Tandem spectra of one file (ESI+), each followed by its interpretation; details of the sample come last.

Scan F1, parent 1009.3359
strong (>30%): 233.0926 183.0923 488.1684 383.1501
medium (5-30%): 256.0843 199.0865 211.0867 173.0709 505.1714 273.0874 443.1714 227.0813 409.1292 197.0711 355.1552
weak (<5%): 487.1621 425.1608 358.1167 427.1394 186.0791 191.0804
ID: C52H49N8O14+; most likely C26H24N4O7 as [2M+H]+. No structure assigned. This ion alone may not settle the call. (p = 0.89). Eluted at 6.5 min.
Assigned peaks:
  173.0709: C10H9N2O+
  183.0923: C12H11N2+
  197.0711: C12H9N2O+
  199.0865: C12H11N2O+
  211.0867: C13H11N2O+
  227.0813: C13H11N2O2+
  233.0926: C12H13N2O3+
  256.0843: C14H12N2O3+•
  355.1552: C22H19N4O+
  383.1501: C23H19N4O2+
  488.1684: C24H22N7O5+

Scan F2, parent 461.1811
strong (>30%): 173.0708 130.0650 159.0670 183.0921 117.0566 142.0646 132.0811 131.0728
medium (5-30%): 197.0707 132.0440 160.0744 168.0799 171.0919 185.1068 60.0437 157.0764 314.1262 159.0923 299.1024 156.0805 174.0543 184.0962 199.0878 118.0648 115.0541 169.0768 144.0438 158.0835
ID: By mass alone: 171.0919 C11H11N2+, 157.0764 C10H9N2+, 156.0805 C11H10N+, 142.0646 C10H8N+, 132.0811 C9H10N+, 132.0440 C8H6NO+, 130.0650 C9H8N+, 118.0648 C8H8N+, 115.0541 C9H7+. Eluted at 6.5 min.

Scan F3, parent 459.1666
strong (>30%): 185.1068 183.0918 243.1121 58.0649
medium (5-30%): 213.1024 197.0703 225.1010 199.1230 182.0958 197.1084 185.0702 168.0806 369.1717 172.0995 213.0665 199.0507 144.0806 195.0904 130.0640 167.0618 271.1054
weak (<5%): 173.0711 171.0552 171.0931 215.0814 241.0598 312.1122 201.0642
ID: C25H23N4O5+; most likely C25H22N4O5 as [M+H]+. No structure assigned. (p = 0.73). Eluted at 6.6 min.
Assigned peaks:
  58.0649: C3H8N+
  144.0806: C10H10N+
  168.0806: C12H10N+
  171.0552: C10H7N2O+
  173.0711: C10H9N2O+
  182.0958: C13H12N+
  183.0918: C12H11N2+
  185.0702: C11H9N2O+
  185.1068: C12H13N2+
  197.0703: C12H9N2O+
  199.0507: C11H7N2O2+
  199.1230: C13H15N2+
  213.0665: C12H9N2O2+
  213.1024: C13H13N2O+
  215.0814: C12H11N2O2+
  241.0598: C13H9N2O3+
  243.1121: C14H15N2O2+
  369.1717: C23H21N4O+ (C2H2O4 lost)
Possible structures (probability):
  CC(=O)c1nc2ccccc2c(=O)n1C1CC2(OC1=O)c1ccccc1N1C(=O)C(C)(C)NC12 as [M+H]+ 0.14
  CC(=O)N1C2N(C(=O)C1(C)C)c1ccccc1C21CC(n2cnc3ccccc3c2=O)C(=O)O1 as [M+H]+ (in silico) 0.05
  CC(=O)c1nc2ccccc2c(=O)n1C(CC1(O)c2ccccc2N2C(=O)C(C)(C)NC21)C(=O)O as [M+H-H2O]+ 0.04
  none of these 0.77

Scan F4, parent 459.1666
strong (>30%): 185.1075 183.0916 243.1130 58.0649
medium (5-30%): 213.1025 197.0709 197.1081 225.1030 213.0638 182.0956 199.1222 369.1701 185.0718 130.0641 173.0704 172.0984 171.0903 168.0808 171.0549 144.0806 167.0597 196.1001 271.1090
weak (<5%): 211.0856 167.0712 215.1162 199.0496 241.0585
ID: C25H23N4O5+; most likely C25H22N4O5 as [M+H]+. No structure assigned. (p = 0.72). Eluted at 6.6 min.
Assigned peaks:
  58.0649: C3H8N+
  130.0641: C9H8N+
  144.0806: C10H10N+
  167.0597: C11H7N2+
  168.0808: C12H10N+
  171.0549: C10H7N2O+
  173.0704: C10H9N2O+
  182.0956: C13H12N+
  183.0916: C12H11N2+
  185.0718: C11H9N2O+
  185.1075: C12H13N2+
  197.0709: C12H9N2O+
  197.1081: C13H13N2+
  199.0496: C11H7N2O2+
  199.1222: C13H15N2+
  211.0856: C13H11N2O+
  213.0638: C9H11NO5+•
  213.1025: C13H13N2O+
  225.1030: C14H13N2O+
  243.1130: C14H15N2O2+
  369.1701: C23H21N4O+ (C2H2O4 lost)
Possible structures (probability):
  CC(=O)c1nc2ccccc2c(=O)n1C1CC2(OC1=O)c1ccccc1N1C(=O)C(C)(C)NC12 as [M+H]+ 0.14
  CC(=O)N1C2N(C(=O)C1(C)C)c1ccccc1C21CC(n2cnc3ccccc3c2=O)C(=O)O1 as [M+H]+ (in silico) 0.05
  CC(=O)c1nc2ccccc2c(=O)n1C(CC1(O)c2ccccc2N2C(=O)C(C)(C)NC21)C(=O)O as [M+H-H2O]+ 0.04
  none of these 0.77

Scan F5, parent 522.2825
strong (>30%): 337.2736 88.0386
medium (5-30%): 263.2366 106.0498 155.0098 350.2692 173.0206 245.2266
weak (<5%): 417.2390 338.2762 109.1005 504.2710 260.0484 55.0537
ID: A weak lead: LPS 18:2, C24H44NO9P, [M+H]+. (p = 0.56). Eluted at 6.6 min.
Assigned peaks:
  88.0386: C3H6NO2+
  106.0498: C3H8NO3+
  155.0098: C3H8O5P+
  173.0206: C3H10O6P+
  245.2266: C18H29+
  263.2366: C18H31O+
  337.2736: C21H37O3+
  350.2692: C21H36NO3+

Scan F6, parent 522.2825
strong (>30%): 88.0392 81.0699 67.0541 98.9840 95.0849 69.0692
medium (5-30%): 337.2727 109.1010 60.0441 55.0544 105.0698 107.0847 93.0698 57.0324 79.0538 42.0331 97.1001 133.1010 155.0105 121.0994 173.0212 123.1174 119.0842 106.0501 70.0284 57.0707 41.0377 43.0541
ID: A weak lead: LPS 18:2, C24H44NO9P, [M+H]+. (p = 0.58). Eluted at 6.6 min.
Assigned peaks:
  41.0377: C3H5+
  42.0331: C2H4N+
  43.0541: C3H7+
  55.0544: C4H7+
  57.0707: C4H9+
  60.0441: C2H6NO+
  67.0541: C5H7+
  69.0692: C5H9+
  70.0284: C3H4NO+
  79.0538: C6H7+
  81.0699: C6H9+
  88.0392: C3H6NO2+
  93.0698: C7H9+
  95.0849: C7H11+
  98.9840: H4O4P+
  105.0698: C8H9+
  106.0501: C3H8NO3+
  107.0847: C8H11+
  109.1010: C8H13+
  123.1174: C9H15+
  133.1010: C10H13+
  155.0105: C3H8O5P+
  173.0212: C3H10O6P+
  337.2727: C21H37O3+

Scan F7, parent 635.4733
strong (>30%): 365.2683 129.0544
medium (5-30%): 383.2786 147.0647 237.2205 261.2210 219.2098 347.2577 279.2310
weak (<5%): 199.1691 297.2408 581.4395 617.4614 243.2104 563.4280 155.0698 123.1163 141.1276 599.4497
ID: Candidate ion formulas, none certain: C35H63N4O6+, score 0.46. By mass alone: 129.0544 C6H9O3+. Eluted at 6.6 min.

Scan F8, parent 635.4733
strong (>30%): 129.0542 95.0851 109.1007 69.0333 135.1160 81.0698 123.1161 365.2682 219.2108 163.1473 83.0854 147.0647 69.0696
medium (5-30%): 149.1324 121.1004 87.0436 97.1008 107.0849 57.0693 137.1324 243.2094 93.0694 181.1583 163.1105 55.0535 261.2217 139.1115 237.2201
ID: By mass alone: 149.1324 C11H17+, 139.1115 C9H15O+, 137.1324 C10H17+, 129.0542 C6H9O3+, 109.1007 C8H13+, 97.1008 C7H13+, 95.0851 C7H11+, 93.0694 C7H9+, 87.0436 C4H7O2+, 83.0854 C6H11+, 81.0698 C6H9+, 69.0696 C5H9+, 69.0333 C4H5O+. Eluted at 6.6 min.

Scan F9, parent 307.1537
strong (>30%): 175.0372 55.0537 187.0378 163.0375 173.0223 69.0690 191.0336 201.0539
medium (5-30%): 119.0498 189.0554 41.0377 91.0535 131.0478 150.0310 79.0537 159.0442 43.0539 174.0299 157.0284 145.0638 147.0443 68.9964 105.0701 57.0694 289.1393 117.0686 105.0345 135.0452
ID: C17H23O5+; most likely C17H22O5 as [M+H]+. No structure assigned. This scan alone may not settle the call. (p = 0.87). Eluted at 6.6 min.
Assigned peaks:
  41.0377: C3H5+
  43.0539: C3H7+
  55.0537: C4H7+
  57.0694: C4H9+
  68.9964: C3HO2+
  69.0690: C5H9+
  79.0537: C6H7+
  91.0535: C7H7+
  105.0701: C8H9+
  119.0498: C8H7O+
  145.0638: C10H9O+
  147.0443: C9H7O2+
  150.0310: C8H6O3+•
  159.0442: C10H7O2+
  189.0554: C11H9O3+
  191.0336: C10H7O4+

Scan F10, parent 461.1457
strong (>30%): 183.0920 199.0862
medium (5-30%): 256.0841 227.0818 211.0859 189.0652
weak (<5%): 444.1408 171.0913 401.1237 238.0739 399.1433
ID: C24H21N4O6+; most likely C24H20N4O6 as [M+H]+. No structure assigned. Class: Carboxylic acids and derivatives. (p = 0.71). Eluted at 6.7 min.
Assigned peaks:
  183.0920: C12H11N2+
  189.0652: C10H9N2O2+
  199.0862: C12H11N2O+
  211.0859: C13H11N2O+
  227.0818: C13H11N2O2+
  256.0841: C14H12N2O3+•
Possible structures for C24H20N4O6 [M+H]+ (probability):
  CC(=O)c1nc2ccccc2c(=O)n1C1CC2(OC1=O)c1ccccc1N1C(=O)C(C)N(O)C12 (in silico) 0.14
  CC(=O)ON1C(C)C(=O)N2c3ccccc3C3(CC(n4cnc5ccccc5c4=O)C(=O)O3)C21 0.05
  none of these 0.81

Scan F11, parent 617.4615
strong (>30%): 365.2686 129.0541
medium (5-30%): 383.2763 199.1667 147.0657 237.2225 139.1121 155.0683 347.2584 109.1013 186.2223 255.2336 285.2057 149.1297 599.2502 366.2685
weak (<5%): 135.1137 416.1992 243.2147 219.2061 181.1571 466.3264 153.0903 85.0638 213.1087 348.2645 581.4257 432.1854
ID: By mass alone: 139.1121 C9H15O+, 129.0541 C6H9O3+, 109.1013 C8H13+. Eluted at 6.7 min.

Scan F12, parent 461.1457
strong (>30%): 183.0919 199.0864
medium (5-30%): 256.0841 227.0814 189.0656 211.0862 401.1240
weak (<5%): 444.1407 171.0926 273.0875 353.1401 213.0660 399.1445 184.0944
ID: C24H21N4O6+; most likely C24H20N4O6 as [M+H]+. No structure assigned. (p = 0.71). Eluted at 6.7 min.
Assigned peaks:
  183.0919: C12H11N2+
  189.0656: C10H9N2O2+
  199.0864: C12H11N2O+
  211.0862: C13H11N2O+
  227.0814: C13H11N2O2+
  256.0841: C14H12N2O3+•
  401.1240: C22H17N4O4+ (C2H4O2 lost)
Possible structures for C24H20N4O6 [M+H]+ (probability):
  CC(=O)c1nc2ccccc2c(=O)n1C1CC2(OC1=O)c1ccccc1N1C(=O)C(C)N(O)C12 (in silico) 0.14
  CC(=O)ON1C(C)C(=O)N2c3ccccc3C3(CC(n4cnc5ccccc5c4=O)C(=O)O3)C21 0.05
  none of these 0.81

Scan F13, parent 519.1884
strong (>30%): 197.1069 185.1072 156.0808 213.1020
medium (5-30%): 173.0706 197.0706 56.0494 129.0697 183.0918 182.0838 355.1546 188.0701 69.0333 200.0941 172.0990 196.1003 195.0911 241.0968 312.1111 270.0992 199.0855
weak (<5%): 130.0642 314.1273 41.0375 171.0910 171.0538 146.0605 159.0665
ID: Likely calcium adduct ion: CaC17H39N2O11S+. (p = 0.55). Eluted at 6.7 min.

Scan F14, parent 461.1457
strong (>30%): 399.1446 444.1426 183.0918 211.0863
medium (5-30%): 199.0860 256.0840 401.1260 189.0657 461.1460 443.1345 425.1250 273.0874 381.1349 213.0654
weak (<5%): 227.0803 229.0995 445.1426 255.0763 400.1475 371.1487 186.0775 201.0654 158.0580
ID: C24H21N4O6+; most likely C24H20N4O6 as [M+H]+. No structure assigned. (p = 0.71). Eluted at 6.7 min.
Assigned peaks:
  183.0918: C12H11N2+
  189.0657: C10H9N2O2+
  199.0860: C12H11N2O+
  211.0863: C13H11N2O+
  213.0654: C12H9N2O2+
  256.0840: C14H12N2O3+•
  273.0874: C14H13N2O4+
  381.1349: C23H17N4O2+ (CH4O4 lost)
  399.1446: C23H19N4O3+ (CH2O3 lost)
  425.1250: C24H17N4O4+ (2 H2O lost)
  443.1345: C24H19N4O5+ (H2O lost)
  444.1426: C24H20N4O5+•
  461.1460: C24H21N4O6+ precursor
Possible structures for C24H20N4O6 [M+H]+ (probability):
  CC(=O)c1nc2ccccc2c(=O)n1C1CC2(OC1=O)c1ccccc1N1C(=O)C(C)N(O)C12 (in silico) 0.15
  none of these 0.85

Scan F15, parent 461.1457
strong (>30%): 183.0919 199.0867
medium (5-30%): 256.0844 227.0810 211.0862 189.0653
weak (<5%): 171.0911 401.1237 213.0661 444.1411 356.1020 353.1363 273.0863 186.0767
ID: C24H21N4O6+; most likely C24H20N4O6 as [M+H]+. No structure assigned. (p = 0.71). Eluted at 6.7 min.
Assigned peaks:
  183.0919: C12H11N2+
  189.0653: C10H9N2O2+
  199.0867: C12H11N2O+
  211.0862: C13H11N2O+
  227.0810: C13H11N2O2+
  256.0844: C14H12N2O3+•
Possible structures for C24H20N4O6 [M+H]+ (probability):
  CC(=O)c1nc2ccccc2c(=O)n1C1CC2(OC1=O)c1ccccc1N1C(=O)C(C)N(O)C12 (in silico) 0.14
  CC(=O)ON1C(C)C(=O)N2c3ccccc3C3(CC(n4cnc5ccccc5c4=O)C(=O)O3)C21 0.05
  none of these 0.81

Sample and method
Organism: Penicillium atrosanguineum
Mass spectrometer: 6545 Q-TOF LC/MS
Preparation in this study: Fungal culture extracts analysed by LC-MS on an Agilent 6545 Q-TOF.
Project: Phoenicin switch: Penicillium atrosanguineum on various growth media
